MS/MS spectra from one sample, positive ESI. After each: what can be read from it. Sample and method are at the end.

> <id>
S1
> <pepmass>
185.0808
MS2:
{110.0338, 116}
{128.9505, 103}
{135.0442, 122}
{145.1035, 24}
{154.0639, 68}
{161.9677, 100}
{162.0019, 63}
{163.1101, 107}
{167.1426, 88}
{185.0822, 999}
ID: Tentatively Vanylglycol, COc1cc(C(O)CO)ccc1O (C9H12O4, [M+H]+). Eluted at 2.4 min.

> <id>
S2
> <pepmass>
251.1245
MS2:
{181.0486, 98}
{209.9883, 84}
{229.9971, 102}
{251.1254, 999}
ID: Tentative composition C12H20NaO4+. A better scan would help confirm this. Eluted at 2.4 min.

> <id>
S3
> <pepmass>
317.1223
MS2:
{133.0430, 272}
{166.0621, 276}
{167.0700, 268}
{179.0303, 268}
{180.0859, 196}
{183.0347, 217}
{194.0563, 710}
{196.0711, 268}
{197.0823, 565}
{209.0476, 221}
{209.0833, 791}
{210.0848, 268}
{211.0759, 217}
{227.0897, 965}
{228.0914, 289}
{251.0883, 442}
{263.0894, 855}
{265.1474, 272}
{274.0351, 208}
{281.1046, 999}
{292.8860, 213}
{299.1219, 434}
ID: Tentative composition C14H21O8+. Some main peaks are unassigned, so the spectrum may be mixed. Eluted at 2.5 min.

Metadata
Organism or sample type: Homo sapiens
Instrument: maXis
Preparation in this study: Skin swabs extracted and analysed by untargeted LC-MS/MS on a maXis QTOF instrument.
Material: skin swab
Clinical group: healthy
Study: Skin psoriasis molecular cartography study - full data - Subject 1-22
